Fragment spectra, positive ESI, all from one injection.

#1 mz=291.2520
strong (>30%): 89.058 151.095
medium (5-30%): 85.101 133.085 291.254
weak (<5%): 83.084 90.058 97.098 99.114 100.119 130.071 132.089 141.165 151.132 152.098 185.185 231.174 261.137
The ion is C16H35O4+. This scan alone may not settle the call. Much of the strong signal is not assigned to this ion. It comes off at 5.9 min.

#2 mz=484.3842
strong (>30%): 89.059 [C4H9O2+] 133.085 [C6H13O3+] 327.200 [C14H31O8+] 467.357 [C24H51O8+ (loss of NH3)] 484.385 [C24H54NO8+ precursor]
medium (5-30%): 85.100 141.161 177.110 221.139 [C10H21O5+] 340.290 468.358
weak (<5%): 229.213 273.245 283.175 328.203 339.289 423.334 469.366
[M+NH4]+ of C24H50O8; a weak lead is CCCCCCCCCCOCCOCCOCCOCCOCCOCCOCCO or something close to it. Class: Organooxygen compounds. It comes off at 5.9 min.
Possible structures for C24H50O8 [M+NH4]+ (probability): CCCCCCCCCCOCCOCCOCCOCCOCCOCCOCCO 0.58; CC(C)CCCCCCCOCCOCCOCCOCCOCCOCCOCCO 0.06; other 0.36

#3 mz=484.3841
strong (>30%): 89.059 [C4H9O2+] 327.200 [C14H31O8+] 467.358 [C24H51O8+ (loss of NH3)] 484.383 [C24H54NO8+ precursor]
medium (5-30%): 85.100 [C6H13+] 133.084 177.111 [C8H17O4+] 221.138 [C10H21O5+] 229.214 273.243 328.202 340.289 468.358
weak (<5%): 134.089 141.161 185.191 274.249 469.363
[M+NH4]+ of C24H50O8; a weak lead is CCCCCCCCCCOCCOCCOCCOCCOCCOCCOCCO or something close to it. Class: Organooxygen compounds. It comes off at 5.9 min.
Possible structures for C24H50O8 [M+NH4]+ (probability): CCCCCCCCCCOCCOCCOCCOCCOCCOCCOCCO 0.59; CC(C)CCCCCCCOCCOCCOCCOCCOCCOCCOCCO 0.06; other 0.35

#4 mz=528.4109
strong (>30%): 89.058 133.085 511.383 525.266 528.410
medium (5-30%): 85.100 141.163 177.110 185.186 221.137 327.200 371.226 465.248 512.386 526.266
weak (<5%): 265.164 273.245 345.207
Ion C26H58NO9+, likely [M+NH4]+ of C26H54O9; structure open. It comes off at 5.9 min.

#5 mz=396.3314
strong (>30%): 239.147 379.304 [C20H43O6+ (loss of NH3)]
medium (5-30%): 85.101 [C6H13+] 89.059 [C4H9O2+] 133.085 [C6H13O3+] 177.111 [C8H17O4+] 380.306 396.331 [C20H46NO6+ precursor]
weak (<5%): 90.062 134.089 141.161 185.188 195.122 221.140 229.216 240.147 273.241 335.278
[M+NH4]+ of C20H42O6; a weak lead is 2-[2-[2-[2-(2-decoxyethoxy)ethoxy]ethoxy]ethoxy]ethanol, CCCCCCCCCCOCCOCCOCCOCCOCCO or something close to it. Class: Organooxygen compounds. It comes off at 5.9 min.
Possible structures for C20H42O6 [M+NH4]+ (probability): 2-[2-[2-[2-(2-decoxyethoxy)ethoxy]ethoxy]ethoxy]ethanol, CCCCCCCCCCOCCOCCOCCOCCOCCO 0.35; CC(C)CCCCCCCOCCOCCOCCOCCOCCO 0.11; CCCCCCC(C)CCOCCOCCOCCOCCOCCO 0.05; CCCCC(C)CCCCOCCOCCOCCOCCOCCO 0.05; CCCCCCCC(C)COCCOCCOCCOCCOCCO 0.05; other 0.39

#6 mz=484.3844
strong (>30%): 133.085 [C6H13O3+] 467.358 [C24H51O8+ (loss of NH3)] 484.385 [C24H54NO8+ precursor]
medium (5-30%): 85.101 [C6H13+] 89.059 [C4H9O2+] 141.163 [C10H21+] 177.111 [C8H17O4+] 221.134 273.240 327.201 [C14H31O8+] 340.291 468.361 469.365 481.313
weak (<5%): 229.217 [C14H29O2+] 339.286 341.298 463.293
[M+NH4]+ of C24H50O8; a weak lead is CCCCCCCCCCOCCOCCOCCOCCOCCOCCOCCO or something close to it. Class: Organooxygen compounds. It comes off at 5.9 min.
Possible structures for C24H50O8 [M+NH4]+ (probability): CCCCCCCCCCOCCOCCOCCOCCOCCOCCOCCO 0.58; CC(C)CCCCCCCOCCOCCOCCOCCOCCOCCOCCO 0.06; other 0.36

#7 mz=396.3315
strong (>30%): 239.149 [C10H23O6+] 379.303 [C20H43O6+ (loss of NH3)]
medium (5-30%): 85.100 [C6H13+] 89.059 [C4H9O2+] 133.085 [C6H13O3+] 141.164 [C10H21+] 177.111 380.306 396.332 [C20H46NO6+ precursor]
weak (<5%): 99.115 117.091 151.096 213.055 229.213 240.151 273.240 296.292 381.315
[M+NH4]+ of C20H42O6; a weak lead is 2-[2-[2-[2-(2-decoxyethoxy)ethoxy]ethoxy]ethoxy]ethanol, CCCCCCCCCCOCCOCCOCCOCCOCCO or something close to it. Class: Organooxygen compounds. It comes off at 5.9 min.
Possible structures for C20H42O6 [M+NH4]+ (probability): 2-[2-[2-[2-(2-decoxyethoxy)ethoxy]ethoxy]ethoxy]ethanol, CCCCCCCCCCOCCOCCOCCOCCOCCO 0.35; CC(C)CCCCCCCOCCOCCOCCOCCOCCO 0.11; CCCCCCC(C)CCOCCOCCOCCOCCOCCO 0.05; CCCCC(C)CCCCOCCOCCOCCOCCOCCO 0.05; CCCCCCCC(C)COCCOCCOCCOCCOCCO 0.05; other 0.39

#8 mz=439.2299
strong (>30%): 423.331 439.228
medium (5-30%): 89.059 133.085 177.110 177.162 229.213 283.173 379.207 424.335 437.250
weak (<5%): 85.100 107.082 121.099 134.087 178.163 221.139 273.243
Ion C21H36NaO8+, likely [M+Na]+ of C21H36O8; structure open. It comes off at 6.0 min.

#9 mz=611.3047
strong (>30%): 611.302 [C29H48NaO12+ precursor]
medium (5-30%): 229.192 371.219 [C21H32NaO4+] 431.242 491.265 [C27H39O8+] 492.263 549.307 551.280 [C27H44NaO10+ (loss of C2H4O2)] 552.283 609.324
weak (<5%): 89.059 [C4H9O2+] 102.067 133.084 133.099 145.099 159.117 [C12H15+] 173.129 230.196
Ion C29H48NaO12+, likely [M+Na]+ of C29H48O12; structure open. This scan alone may not settle the call. It comes off at 6.0 min.

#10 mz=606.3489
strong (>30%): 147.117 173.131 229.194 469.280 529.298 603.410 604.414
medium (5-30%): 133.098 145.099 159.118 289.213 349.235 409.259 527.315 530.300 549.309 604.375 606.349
Best ion formula, uncertain: C29H52NO12+. This scan alone may not settle the call. It comes off at 6.0 min.

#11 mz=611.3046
strong (>30%): 611.303 [C29H48NaO12+ precursor]
medium (5-30%): 229.192 371.224 431.243 491.260 551.284 552.289 609.321
weak (<5%): 89.057 131.087 133.084 145.098 147.116 [C11H15+] 173.130 187.149 489.282 492.267 [C25H41NaO8+•] 549.304 [C28H46NaO9+ (loss of CH2O3)]
Best ion formula, uncertain: C29H48NaO12+. This scan alone may not settle the call. It comes off at 6.0 min.

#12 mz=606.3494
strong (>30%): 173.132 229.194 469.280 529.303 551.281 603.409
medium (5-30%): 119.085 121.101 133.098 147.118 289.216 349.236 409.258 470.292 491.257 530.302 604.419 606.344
Best ion formula, uncertain: C29H52NO12+. This scan alone may not settle the call. It comes off at 6.0 min.

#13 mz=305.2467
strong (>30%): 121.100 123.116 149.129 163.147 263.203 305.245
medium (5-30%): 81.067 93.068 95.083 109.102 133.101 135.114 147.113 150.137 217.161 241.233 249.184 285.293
The ion is C20H33O2+. It comes off at 6.0 min.

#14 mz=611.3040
strong (>30%): 611.304 [C29H48NaO12+ precursor]
medium (5-30%): 229.193 371.218 [C21H32NaO4+] 431.239 [C23H36NaO6+] 491.262 551.281 [C27H44NaO10+ (loss of C2H4O2)] 552.286 609.328
weak (<5%): 89.058 121.101 [C9H13+] 131.085 [C10H11+] 133.085 [C6H13O3+] 159.116 [C12H15+] 173.131 [C13H17+] 177.110 492.260 549.300 [C28H46NaO9+ (loss of CH2O3)] 553.289
Best ion formula, uncertain: C29H48NaO12+. This scan alone may not settle the call. It comes off at 6.0 min.

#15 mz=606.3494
strong (>30%): 147.116 [C11H15+] 173.131 229.194 [C17H25+] 289.217 [C19H29O2+] 409.261 [C26H35NO3+•] 469.280 [C25H41O8+] 529.298 [C27H45O10+ (loss of C2H7NO2)] 603.411
medium (5-30%): 133.084 133.099 145.101 [C11H13+] 159.114 349.233 530.301 549.307 551.282 604.413 606.346 [C29H52NO12+ precursor]
Best ion formula, uncertain: C29H52NO12+. This scan alone may not settle the call. It comes off at 6.0 min.

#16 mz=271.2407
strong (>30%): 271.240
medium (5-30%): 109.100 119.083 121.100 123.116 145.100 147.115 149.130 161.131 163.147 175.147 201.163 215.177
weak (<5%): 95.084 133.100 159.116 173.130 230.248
The ion is C20H31+. This scan alone may not settle the call. It comes off at 6.0 min.

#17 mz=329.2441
strong (>30%): 289.249 329.245 [C20H34NaO2+ precursor]
medium (5-30%): 123.115 163.148 [C12H19+] 231.212 [C17H27+ (loss of C3H7NaO2)] 271.239
weak (<5%): 76.039 81.070 [C6H9+] 95.087 141.089 [C6H14NaO2+] 149.131 161.132 [C12H17+] 179.121 191.178 216.181 245.232 290.255 327.283
Best ion formula, uncertain: C20H34NaO2+. It comes off at 6.0 min.
Possible structures for C20H34O2 [M+Na]+ (probability): Plaunotol, CC(C)=CCCC(C)=CCCC(=CCCC(C)=CCO)CO 0.10; Trichodermanin F, CC1C(O)CC2CC3(C)CCC4C3C1(CCC4(C)O)C2(C)C 0.04; other 0.86

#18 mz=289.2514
strong (>30%): 271.241 [C20H31+ (loss of H2O)] 289.251 [C20H33O+ precursor]
medium (5-30%): 81.069 95.084 [C7H11+] 107.085 [C8H11+] 109.100 [C8H13+] 121.100 [C9H13+] 123.116 [C9H15+] 133.099 135.116 [C10H15+] 147.115 [C11H15+] 149.131 161.131 163.147 [C12H19+] 175.147 [C13H19+] 215.178 [C16H23+ (loss of C4H10O)] 231.209 [C17H27+ (loss of C3H6O)] 272.244
Ion C20H33O+, likely [M+H]+ of C20H32O; structure open. Class: Prenol lipids. It comes off at 6.0 min.

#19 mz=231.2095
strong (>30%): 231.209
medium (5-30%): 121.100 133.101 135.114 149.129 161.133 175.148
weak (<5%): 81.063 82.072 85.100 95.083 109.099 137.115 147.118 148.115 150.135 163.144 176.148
The ion is C17H27+. This scan alone may not settle the call. It comes off at 6.0 min.

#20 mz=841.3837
strong (>30%): 841.387 [C41H54N8NaO10+ precursor]
medium (5-30%): 279.207 280.211 339.232 [C23H31O2+] 459.249 481.251 502.292 721.343 781.363 [C39H50N8NaO8+ (loss of C2H4O2)] 782.365 837.388 839.397
weak (<5%): 145.099 181.099 185.137 [C6H18N4NaO+] 195.115 [C15H15+] 503.297 838.462
Best ion formula, uncertain: C41H54N8NaO10+. This scan alone may not settle the call. It comes off at 6.0 min.

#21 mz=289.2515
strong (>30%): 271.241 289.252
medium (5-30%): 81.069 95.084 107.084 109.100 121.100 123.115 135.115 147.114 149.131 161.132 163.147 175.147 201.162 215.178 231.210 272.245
The ion is C20H33O+. This scan alone may not settle the call. It comes off at 6.0 min.

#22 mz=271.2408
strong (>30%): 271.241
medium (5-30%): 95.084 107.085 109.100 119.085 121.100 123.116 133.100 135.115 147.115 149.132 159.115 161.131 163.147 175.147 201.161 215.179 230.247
The ion is C20H31+. This scan alone may not settle the call. It comes off at 6.0 min.

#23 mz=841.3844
strong (>30%): 841.385 [C41H54N8NaO10+ precursor]
medium (5-30%): 279.210 [C21H27+] 339.234 502.287 661.314 721.344 781.364 [C39H50N8NaO8+ (loss of C2H4O2)] 782.366 839.394
weak (<5%): 169.101 [C13H13+] 280.212 399.247 459.259 481.257 601.301 783.396 [C40H54N7NaO8+•] 837.397 838.424
Best ion formula, uncertain: C41H54N8NaO10+. This scan alone may not settle the call. It comes off at 6.0 min.

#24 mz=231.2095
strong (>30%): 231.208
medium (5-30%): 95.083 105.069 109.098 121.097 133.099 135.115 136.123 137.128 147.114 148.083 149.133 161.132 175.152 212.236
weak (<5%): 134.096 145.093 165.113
Low-mass fragments fit 161.132 C12H17+, 149.133 C11H17+, 105.069 C8H9+. No confident formula. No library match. It comes off at 6.0 min.

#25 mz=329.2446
strong (>30%): 329.244 [C20H34NaO2+ precursor]
medium (5-30%): 135.113 231.209 271.242 [C20H31+ (loss of H3NaO2)] 289.251
weak (<5%): 76.038 95.081 101.985 109.101 [C8H13+] 121.099 123.117 [C9H15+] 137.960 151.149 161.128 219.204 267.207 272.260 327.277
Best ion formula, uncertain: C20H34NaO2+. It comes off at 6.1 min.
Possible structures for C20H34O2 [M+Na]+ (probability): CC1=CCC2C(C)(C)CCCC2(C)C1CCC(C)CC(=O)O 0.10; C=CC(C)(O)CCC1C(=C)CC(O)C2C(C)(C)CCCC12C 0.08; other 0.82

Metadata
Organism: Homo sapiens
Acquired on: maXis
Preparation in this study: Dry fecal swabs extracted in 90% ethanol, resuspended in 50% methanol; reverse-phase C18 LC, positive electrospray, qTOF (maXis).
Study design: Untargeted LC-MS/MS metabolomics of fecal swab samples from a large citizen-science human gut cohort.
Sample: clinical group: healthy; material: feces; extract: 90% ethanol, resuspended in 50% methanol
Data set: AmericanGut3K dataset
MassIVE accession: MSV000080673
